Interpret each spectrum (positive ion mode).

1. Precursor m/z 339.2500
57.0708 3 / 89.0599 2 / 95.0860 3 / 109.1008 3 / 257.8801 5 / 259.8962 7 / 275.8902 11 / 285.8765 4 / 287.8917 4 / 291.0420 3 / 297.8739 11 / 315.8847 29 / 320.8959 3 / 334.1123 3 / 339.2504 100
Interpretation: Small ions: 109.1008 C8H13+, 95.0860 C7H11+, 57.0708 C4H9+. RT 123 s.

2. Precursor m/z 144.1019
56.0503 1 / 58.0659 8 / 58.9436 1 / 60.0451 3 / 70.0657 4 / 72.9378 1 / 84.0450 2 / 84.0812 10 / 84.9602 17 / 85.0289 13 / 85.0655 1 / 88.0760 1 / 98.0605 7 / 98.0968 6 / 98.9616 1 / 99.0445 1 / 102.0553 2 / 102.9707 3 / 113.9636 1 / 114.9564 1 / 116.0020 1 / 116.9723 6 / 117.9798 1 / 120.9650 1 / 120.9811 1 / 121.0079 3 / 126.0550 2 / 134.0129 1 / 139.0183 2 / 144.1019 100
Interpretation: The ion is C7H14NO2+. RT 29 s.

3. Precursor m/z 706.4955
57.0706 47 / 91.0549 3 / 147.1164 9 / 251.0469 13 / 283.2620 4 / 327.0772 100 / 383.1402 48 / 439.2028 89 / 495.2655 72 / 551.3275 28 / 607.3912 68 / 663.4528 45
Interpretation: Small ions: 147.1164 C11H15+, 57.0706 C4H9+. RT 675 s.

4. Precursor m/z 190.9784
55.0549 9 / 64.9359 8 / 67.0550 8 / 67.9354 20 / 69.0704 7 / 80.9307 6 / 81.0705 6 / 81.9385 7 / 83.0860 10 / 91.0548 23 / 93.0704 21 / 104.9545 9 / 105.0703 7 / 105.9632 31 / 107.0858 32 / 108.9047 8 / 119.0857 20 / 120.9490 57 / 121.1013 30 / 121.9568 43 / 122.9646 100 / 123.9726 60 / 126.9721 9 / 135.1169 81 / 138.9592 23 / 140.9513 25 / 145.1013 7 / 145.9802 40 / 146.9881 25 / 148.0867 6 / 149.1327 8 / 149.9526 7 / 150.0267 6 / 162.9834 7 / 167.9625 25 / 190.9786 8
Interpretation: Likely inorganic or metal-containing ion. RT 515 s.

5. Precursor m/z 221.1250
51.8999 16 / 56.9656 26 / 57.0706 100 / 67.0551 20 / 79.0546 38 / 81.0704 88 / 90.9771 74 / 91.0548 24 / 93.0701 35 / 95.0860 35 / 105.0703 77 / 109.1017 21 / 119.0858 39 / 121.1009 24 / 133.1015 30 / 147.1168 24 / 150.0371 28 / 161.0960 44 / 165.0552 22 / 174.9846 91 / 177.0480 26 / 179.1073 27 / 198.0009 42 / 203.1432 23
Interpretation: Small ions: 81.0704 C6H9+, 79.0546 C6H7+, 57.0706 C4H9+. RT 421 s.

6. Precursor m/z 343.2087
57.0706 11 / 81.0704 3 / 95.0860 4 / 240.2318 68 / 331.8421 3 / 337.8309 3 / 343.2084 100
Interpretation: Small ions: 95.0860 C7H11+, 57.0706 C4H9+. RT 331 s.

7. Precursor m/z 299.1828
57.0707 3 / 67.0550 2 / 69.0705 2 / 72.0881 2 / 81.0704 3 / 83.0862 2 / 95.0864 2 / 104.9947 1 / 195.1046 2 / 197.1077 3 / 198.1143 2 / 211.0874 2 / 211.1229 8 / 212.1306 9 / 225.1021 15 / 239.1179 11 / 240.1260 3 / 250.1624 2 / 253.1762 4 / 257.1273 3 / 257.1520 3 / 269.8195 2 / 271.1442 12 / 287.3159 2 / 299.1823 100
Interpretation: Small ions: 81.0704 C6H9+, 69.0705 C5H9+, 57.0707 C4H9+. RT 551 s.

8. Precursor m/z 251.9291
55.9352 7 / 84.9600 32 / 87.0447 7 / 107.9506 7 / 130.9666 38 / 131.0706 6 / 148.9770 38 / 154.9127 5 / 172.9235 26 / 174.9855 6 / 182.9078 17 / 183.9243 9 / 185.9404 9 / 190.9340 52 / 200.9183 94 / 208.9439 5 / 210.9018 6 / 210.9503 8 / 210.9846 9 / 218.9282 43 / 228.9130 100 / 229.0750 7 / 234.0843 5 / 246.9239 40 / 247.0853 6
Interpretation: Likely inorganic or metal-containing ion. RT 135 s.

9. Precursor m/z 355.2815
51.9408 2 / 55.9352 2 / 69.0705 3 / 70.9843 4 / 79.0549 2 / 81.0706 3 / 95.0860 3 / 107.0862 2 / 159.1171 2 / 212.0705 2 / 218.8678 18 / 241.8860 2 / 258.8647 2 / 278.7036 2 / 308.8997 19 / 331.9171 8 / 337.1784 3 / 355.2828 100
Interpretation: Small ions: 95.0860 C7H11+, 81.0706 C6H9+, 69.0705 C5H9+. RT 307 s.

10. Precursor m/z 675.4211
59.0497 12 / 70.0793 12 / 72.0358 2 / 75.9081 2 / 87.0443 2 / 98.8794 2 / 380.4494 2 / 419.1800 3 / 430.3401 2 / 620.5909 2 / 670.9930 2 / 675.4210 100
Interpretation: Small ions: 87.0443 C4H7O2+, 59.0497 C3H7O+. RT 590 s.

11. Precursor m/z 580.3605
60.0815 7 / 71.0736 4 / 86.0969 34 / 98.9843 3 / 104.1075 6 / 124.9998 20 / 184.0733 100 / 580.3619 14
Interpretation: Likely formula C28H54NO9P ([M+H]+, ion C28H55NO9P+). Likely class: Glycerophospholipids. RT 413 s.

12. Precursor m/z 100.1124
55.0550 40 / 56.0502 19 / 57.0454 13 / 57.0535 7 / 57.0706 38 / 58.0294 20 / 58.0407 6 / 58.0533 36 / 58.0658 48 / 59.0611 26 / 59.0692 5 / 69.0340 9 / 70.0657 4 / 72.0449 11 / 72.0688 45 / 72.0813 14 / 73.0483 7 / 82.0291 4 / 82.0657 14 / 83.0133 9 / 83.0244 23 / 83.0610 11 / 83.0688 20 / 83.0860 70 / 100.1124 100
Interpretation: Likely formula C6H13N ([M+H]+, ion C6H14N+). RT 607 s.

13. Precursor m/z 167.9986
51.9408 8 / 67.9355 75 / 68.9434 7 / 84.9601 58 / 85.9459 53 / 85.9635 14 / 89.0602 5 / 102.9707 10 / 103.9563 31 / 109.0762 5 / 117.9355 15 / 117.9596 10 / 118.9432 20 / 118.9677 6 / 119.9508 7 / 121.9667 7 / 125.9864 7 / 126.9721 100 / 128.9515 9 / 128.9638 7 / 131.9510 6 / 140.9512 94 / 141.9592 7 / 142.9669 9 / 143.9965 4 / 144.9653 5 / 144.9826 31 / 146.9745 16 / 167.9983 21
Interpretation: Likely inorganic or metal-containing ion. RT 472 s.

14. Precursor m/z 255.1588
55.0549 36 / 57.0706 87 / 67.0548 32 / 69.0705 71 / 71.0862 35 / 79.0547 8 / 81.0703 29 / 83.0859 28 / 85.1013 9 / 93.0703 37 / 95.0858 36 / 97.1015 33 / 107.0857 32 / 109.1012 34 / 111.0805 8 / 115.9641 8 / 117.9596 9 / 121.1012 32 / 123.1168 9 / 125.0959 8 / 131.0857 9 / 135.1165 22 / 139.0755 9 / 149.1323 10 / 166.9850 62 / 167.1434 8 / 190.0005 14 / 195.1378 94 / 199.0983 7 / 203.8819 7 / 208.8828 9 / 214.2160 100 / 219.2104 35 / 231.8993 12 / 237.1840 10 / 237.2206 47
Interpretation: The ion is C14H23O4+. RT 450 s.

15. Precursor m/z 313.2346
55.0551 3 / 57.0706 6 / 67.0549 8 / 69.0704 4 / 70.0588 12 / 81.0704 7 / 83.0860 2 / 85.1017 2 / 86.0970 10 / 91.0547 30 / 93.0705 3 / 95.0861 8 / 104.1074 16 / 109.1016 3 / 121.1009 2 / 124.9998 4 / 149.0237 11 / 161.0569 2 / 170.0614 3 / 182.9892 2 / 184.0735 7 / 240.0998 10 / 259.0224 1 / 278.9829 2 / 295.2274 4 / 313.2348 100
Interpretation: Small ions: 104.1074 C5H14NO+, 91.0547 C7H7+, 86.0970 C5H12N+. Often a marker: 104.1074 (choline), 91.0547 (benzyl or tropylium); isomers are possible. RT 405 s.

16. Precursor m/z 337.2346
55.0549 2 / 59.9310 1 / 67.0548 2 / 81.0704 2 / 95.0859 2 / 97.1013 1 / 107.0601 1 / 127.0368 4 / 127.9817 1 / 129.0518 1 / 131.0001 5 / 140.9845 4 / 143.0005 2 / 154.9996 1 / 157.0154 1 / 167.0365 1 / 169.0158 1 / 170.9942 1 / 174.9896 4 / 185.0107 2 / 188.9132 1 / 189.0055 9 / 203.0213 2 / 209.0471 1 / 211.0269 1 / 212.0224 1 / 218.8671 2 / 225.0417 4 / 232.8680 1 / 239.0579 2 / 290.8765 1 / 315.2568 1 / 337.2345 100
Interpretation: The ion is C18H34NaO4+. Another ion of the same compound would help confirm this. RT 501 s.

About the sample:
Acquired on: Q Exactive
Run type: pooled QC
Method: polar C18, positive mode, Q Exactive
Title: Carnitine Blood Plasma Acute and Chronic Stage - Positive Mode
